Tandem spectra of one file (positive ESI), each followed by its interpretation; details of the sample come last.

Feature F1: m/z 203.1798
203.1801 100 (C15H23+ (precursor)); 126.0555 57; 147.1172 52 (C11H15+ loss of C4H8); 144.0660 52; 119.0860 47 (C9H11+ loss of C6H12); 162.0765 47; 95.0863 42 (C7H11+ loss of C8H12); 109.1019 40 (C8H13+ loss of C7H10); 105.0706 38 (C8H9+ loss of C7H14); 85.0292 36; 133.1017 34 (C10H13+ loss of C5H10); 81.0705 31 (C6H9+ loss of C9H14); 84.0451 25; 121.1016 24 (C9H13+ loss of C6H10); 107.0859 20 (C8H11+ loss of C7H12); 93.0709 19 (C7H9+ loss of C8H14); 91.0549 18 (C7H7+ loss of C8H16); 108.0451 18
Assignment: The ion is C15H23+. Confidence 1.00. Retention 15.4 min.

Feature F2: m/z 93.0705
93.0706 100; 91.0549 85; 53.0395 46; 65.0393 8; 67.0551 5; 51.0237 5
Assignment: The ion is C7H9+. Retention 14.9 min.

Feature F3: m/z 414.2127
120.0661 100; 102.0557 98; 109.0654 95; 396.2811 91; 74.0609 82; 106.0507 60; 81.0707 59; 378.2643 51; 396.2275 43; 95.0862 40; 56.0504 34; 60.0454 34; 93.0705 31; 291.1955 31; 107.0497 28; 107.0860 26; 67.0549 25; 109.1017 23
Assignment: Ranked ion formulas (unconfirmed): C20H32NO8+ 0.56. Assuming C20H32NO8+: assigned ions: 109.1017 C8H13+, 109.0654 C7H9O+, 107.0860 C8H11+, 107.0497 C7H7O+, 95.0862 C7H11+, 93.0705 C7H9+, 81.0707 C6H9+, 67.0549 C5H7+. Retention 14.5 min.

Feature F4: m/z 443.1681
443.1696 100 (C22H28NaO8+ (precursor)); 59.0501 42 (C3H7O+); 426.3167 20; 73.0292 14 (C3H5O2+); 117.0914 12 (C6H13O2+); 127.0392 6 (C6H7O3+); 165.0911 6 (C10H13O2+); 90.0556 6; 60.0533 6; 205.0716 6 (C8H13O6+); 175.1334 5 (C9H19O3+); 109.0289 5 (C6H5O2+); 97.0291 4 (C5H5O2+); 84.0813 3; 57.0343 3 (C3H5O+); 425.2642 3; 247.0823 3 (C10H15O7+ loss of C12H13NaO); 236.1053 3
Assignment: Likely formula C22H28O8 ([M+Na]+, ion C22H28NaO8+). Likely class: Stilbenes. This ion alone may not settle the call. Confidence 0.87. Retention 15.7 min.

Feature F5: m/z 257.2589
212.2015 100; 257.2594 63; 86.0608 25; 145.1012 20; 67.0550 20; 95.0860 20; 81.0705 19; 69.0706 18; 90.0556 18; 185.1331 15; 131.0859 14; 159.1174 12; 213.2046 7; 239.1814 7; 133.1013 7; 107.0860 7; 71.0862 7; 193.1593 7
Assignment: Mass differences fit C2H7N to 212.2015. Low-mass fragments fit 86.0608 C4H8NO+, 71.0862 C5H11+, 69.0706 C5H9+. Ranked ion formulas (unconfirmed): C15H33N2O+ 0.30. Retention 15.8 min.

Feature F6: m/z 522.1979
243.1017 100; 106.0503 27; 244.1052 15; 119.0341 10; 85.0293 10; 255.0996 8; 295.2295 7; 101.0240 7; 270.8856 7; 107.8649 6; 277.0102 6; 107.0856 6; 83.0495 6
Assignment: The ion is C25H32NO11+. Retention 16.1 min.

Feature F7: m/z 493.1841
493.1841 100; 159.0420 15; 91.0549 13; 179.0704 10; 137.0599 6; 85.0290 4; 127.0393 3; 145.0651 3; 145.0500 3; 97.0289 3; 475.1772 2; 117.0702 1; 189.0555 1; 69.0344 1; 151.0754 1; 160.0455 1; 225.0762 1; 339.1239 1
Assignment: Low-mass fragments fit 145.0651 C10H9O+, 145.0500 C6H9O4+, 127.0393 C6H7O3+, 117.0702 C9H9+, 97.0289 C5H5O2+, 91.0549 C7H7+, 85.0290 C4H5O2+. Commonly read as 91.0549 (benzyl or tropylium), though other structures fit. Retention 15.8 min.

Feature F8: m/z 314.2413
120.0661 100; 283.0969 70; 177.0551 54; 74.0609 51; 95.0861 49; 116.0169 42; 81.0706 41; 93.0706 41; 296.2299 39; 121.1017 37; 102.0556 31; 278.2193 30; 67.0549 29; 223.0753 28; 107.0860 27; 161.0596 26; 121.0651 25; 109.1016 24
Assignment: Low-mass fragments fit 120.0661 C4H10NO3+, 109.1016 C8H13+, 107.0860 C8H11+, 102.0556 C4H8NO2+, 95.0861 C7H11+, 93.0706 C7H9+, 81.0706 C6H9+, 74.0609 C3H8NO+, 67.0549 C5H7+. Retention 15.3 min.

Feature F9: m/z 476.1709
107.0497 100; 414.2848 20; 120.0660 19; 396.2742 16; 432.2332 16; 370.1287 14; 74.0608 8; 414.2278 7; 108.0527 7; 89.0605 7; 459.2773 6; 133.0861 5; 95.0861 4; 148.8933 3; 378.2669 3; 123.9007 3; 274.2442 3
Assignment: Low-mass fragments fit 120.0660 C4H10NO3+, 107.0497 C7H7O+, 89.0605 C4H9O2+, 74.0608 C3H8NO+. Ranked ion formulas (unconfirmed): C27H26NO7+ 0.21. Retention 15.7 min.

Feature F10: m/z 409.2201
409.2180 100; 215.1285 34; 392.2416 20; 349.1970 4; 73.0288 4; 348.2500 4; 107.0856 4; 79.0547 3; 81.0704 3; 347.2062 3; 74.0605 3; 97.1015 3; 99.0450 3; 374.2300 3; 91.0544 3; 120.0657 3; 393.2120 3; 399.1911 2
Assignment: Low-mass fragments fit 120.0657 C4H10NO3+, 107.0856 C8H11+, 99.0450 C5H7O2+, 97.1015 C7H13+, 91.0544 C7H7+, 81.0704 C6H9+, 79.0547 C6H7+, 74.0605 C3H8NO+, 73.0288 C3H5O2+. Retention 15.5 min.

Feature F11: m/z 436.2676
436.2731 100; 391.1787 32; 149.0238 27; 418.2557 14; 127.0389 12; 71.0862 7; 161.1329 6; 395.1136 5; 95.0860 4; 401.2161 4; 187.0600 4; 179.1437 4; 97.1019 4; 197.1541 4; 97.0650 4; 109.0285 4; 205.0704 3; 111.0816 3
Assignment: Low-mass fragments fit 161.1329 C12H17+, 109.0285 C6H5O2+, 97.1019 C7H13+, 97.0650 C6H9O+, 95.0860 C7H11+, 71.0862 C5H11+. Retention 15.5 min.

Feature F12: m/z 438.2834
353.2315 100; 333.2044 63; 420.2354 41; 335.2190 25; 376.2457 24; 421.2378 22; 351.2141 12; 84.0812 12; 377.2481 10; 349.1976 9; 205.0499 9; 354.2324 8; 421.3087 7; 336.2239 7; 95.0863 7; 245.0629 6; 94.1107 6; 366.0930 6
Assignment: Low-mass fragments fit 95.0863 C7H11+, 84.0812 C5H10N+. Retention 15.0 min.

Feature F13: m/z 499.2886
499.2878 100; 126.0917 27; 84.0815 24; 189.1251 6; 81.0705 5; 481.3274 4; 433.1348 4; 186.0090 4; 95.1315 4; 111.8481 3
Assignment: Low-mass fragments fit 126.0917 C7H12NO+, 84.0815 C5H10N+, 81.0705 C6H9+. Commonly read as 84.0815 (lysine or pipecolate immonium), though other structures fit. Retention 15.1 min.

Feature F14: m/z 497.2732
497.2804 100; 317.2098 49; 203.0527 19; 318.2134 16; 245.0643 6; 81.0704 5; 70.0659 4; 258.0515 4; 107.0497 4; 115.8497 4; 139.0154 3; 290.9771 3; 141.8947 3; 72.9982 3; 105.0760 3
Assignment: Mass differences fit C6H12O6 to 317.2098. Low-mass fragments fit 107.0497 C7H7O+, 81.0704 C6H9+, 70.0659 C4H8N+. Retention 14.8 min.

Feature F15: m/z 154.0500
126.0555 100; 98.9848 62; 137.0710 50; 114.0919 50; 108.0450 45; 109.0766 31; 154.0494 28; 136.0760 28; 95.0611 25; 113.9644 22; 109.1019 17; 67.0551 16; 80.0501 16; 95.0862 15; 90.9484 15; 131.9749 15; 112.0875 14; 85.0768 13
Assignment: Likely formula C7H7NO3 ([M+H]+, ion C7H8NO3+). Some main peaks are unassigned, so the spectrum may be mixed. Retention 15.7 min.

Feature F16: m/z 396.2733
396.2771 100 (C22H38NO5+ (precursor)); 85.0291 21 (C4H5O2+); 127.0394 20 (C6H7O3+); 378.2660 16 (C22H36NO4+ loss of H2O); 105.0189 16 (C3H5O4+); 120.0662 13 (C4H10NO3+); 74.0607 10 (C3H8NO+); 87.0083 9 (C3H3O3+); 97.0290 8 (C5H5O2+); 231.0503 8; 81.0706 7 (C6H9+); 102.0554 6 (C4H8NO2+); 69.0342 6 (C4H5O+); 145.0496 6 (C6H9O4+); 99.0446 6 (C5H7O2+); 379.2671 3; 109.0289 3 (C6H5O2+); 93.0705 3 (C7H9+)
Assignment: Tentative composition C22H38NO5+. Confidence 0.78. Retention 15.4 min.

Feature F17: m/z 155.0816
114.0920 100; 98.9849 97; 155.0813 64 (C7H11N2O2+ (precursor)); 137.0712 60 (C7H9N2O+ loss of H2O); 138.0556 52 (C7H8NO2+ loss of NH3); 110.0607 50 (C6H8NO+ loss of CH3NO); 67.0552 44 (C5H7+ loss of C2H4N2O2); 112.0876 43; 95.0862 38; 109.0767 35 (C6H9N2+ loss of CH2O2); 85.0768 35 (C4H9N2+ loss of C3H2O2); 95.0613 33 (C5H7N2+ loss of C2H4O2); 73.0768 28 (C3H9N2+ loss of C4H2O2); 83.0498 26 (C5H7O+ loss of C2H4N2O); 109.1018 24; 58.0659 24 (C3H8N+ loss of C4H3NO2); 81.0705 23 (C6H9+ loss of CH2N2O2); 82.0658 22 (C5H8N+ loss of C2H3NO2)
Assignment: The ion is C7H11N2O2+. Confidence 0.99. Retention 15.9 min.

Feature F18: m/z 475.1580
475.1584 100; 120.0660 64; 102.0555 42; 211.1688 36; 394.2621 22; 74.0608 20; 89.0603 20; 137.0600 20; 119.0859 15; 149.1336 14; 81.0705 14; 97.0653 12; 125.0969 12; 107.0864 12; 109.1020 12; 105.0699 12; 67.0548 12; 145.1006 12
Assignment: Low-mass fragments fit 149.1336 C11H17+, 125.0969 C8H13O+, 120.0660 C4H10NO3+, 119.0859 C9H11+, 109.1020 C8H13+, 107.0864 C8H11+, 105.0699 C8H9+, 102.0555 C4H8NO2+, 97.0653 C6H9O+, 89.0603 C4H9O2+, 81.0705 C6H9+, 74.0608 C3H8NO+, 67.0548 C5H7+. Commonly read as 89.0603 (polyethylene glycol unit), though other structures fit. Retention 14.3 min.

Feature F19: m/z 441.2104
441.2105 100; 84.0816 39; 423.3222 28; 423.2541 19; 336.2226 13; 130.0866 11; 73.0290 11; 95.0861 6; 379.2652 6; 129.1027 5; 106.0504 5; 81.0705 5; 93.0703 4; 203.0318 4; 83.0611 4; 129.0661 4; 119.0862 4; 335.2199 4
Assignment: Low-mass fragments fit 130.0866 C6H12NO2+, 129.1027 C6H13N2O+, 129.0661 C5H9N2O2+, 119.0862 C9H11+, 106.0504 C3H8NO3+, 95.0861 C7H11+, 93.0703 C7H9+, 84.0816 C5H10N+, 83.0611 C4H7N2+, 81.0705 C6H9+, 73.0290 C3H5O2+. Commonly read as 84.0816 (lysine or pipecolate immonium), though other structures fit. Retention 15.0 min.

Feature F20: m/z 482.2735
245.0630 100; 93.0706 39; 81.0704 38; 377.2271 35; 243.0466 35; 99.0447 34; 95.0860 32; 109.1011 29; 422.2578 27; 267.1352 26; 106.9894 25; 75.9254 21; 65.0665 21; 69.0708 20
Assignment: Tentative composition C23H41NNaO8+. This ion alone may not settle the call. Retention 15.8 min.

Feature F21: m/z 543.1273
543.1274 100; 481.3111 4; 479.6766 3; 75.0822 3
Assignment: Tentative composition C25H28KO11+. This ion alone may not settle the call. Retention 15.8 min.

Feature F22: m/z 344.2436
291.1959 100; 89.0605 89; 327.2006 75; 281.1750 73; 309.2060 63; 109.0655 60 (C7H9O+); 299.1862 54 (C16H27O5+ loss of C2H7N); 95.0862 46 (C7H11+); 133.0863 43; 344.2429 42 (C18H34NO5+ (precursor)); 137.0598 37 (C8H9O2+); 81.0705 36 (C6H9+); 93.0704 34 (C7H9+); 123.0808 33 (C8H11O+); 125.0962 28 (C8H13O+); 69.0706 28 (C5H9+); 328.2054 28; 79.0549 28 (C6H7+)
Assignment: Likely formula C18H30O5 ([M+NH4]+, ion C18H34NO5+). Confidence 0.95. Retention 14.8 min.

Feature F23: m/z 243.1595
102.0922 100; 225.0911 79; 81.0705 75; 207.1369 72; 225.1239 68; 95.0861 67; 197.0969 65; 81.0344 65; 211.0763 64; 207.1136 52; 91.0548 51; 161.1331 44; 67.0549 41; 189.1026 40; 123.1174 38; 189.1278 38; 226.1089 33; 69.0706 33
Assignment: Likely formula C13H22O4 ([M+H]+, ion C13H23O4+). Retention 15.4 min.

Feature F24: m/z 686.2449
137.0602 100 (C8H9O2+); 177.0549 46 (C10H9O3+); 131.0497 41 (C9H7O+); 145.0284 5 (C9H5O2+); 178.0579 5; 103.0551 4 (C8H7+); 149.0604 4 (C9H9O2+); 580.0925 4; 138.0633 4; 662.7156 4; 420.0172 4; 321.0932 4; 124.0630 4; 132.0543 3; 298.9428 3; 289.9350 3; 107.9145 3; 59.9939 3
Assignment: Tentative composition C34H40NO14+. Confidence 0.55. Retention 15.5 min.
Ranked candidates for C34H36O14 [M+NH4]+: COc1cc(C=CC(=O)CC(=O)C=Cc2ccc(OC3OC(COC(C)=O)C(OC(C)=O)C(OC(C)=O)C3OC(C)=O)cc2)ccc1O, p=14% | other, p=86%

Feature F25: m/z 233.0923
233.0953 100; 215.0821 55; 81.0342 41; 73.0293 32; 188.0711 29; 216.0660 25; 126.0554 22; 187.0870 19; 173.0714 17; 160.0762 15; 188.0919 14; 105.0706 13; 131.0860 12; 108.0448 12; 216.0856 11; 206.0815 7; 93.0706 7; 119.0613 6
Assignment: Mass differences fit NH3 to 216.0660, H2O to 215.0821, CH3NO to 188.0711, CH2O2 to 187.0870. Low-mass fragments fit 173.0714 C10H9N2O+, 160.0762 C10H10NO+, 131.0860 C10H11+, 126.0554 C6H8NO2+, 119.0613 C7H7N2+, 108.0448 C6H6NO+, 105.0706 C8H9+, 93.0706 C7H9+, 81.0342 C5H5O+. Retention 16.0 min.

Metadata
Species: Cyrtopodium glutiniferum
Instrument: Q Exactive Plus
Preparation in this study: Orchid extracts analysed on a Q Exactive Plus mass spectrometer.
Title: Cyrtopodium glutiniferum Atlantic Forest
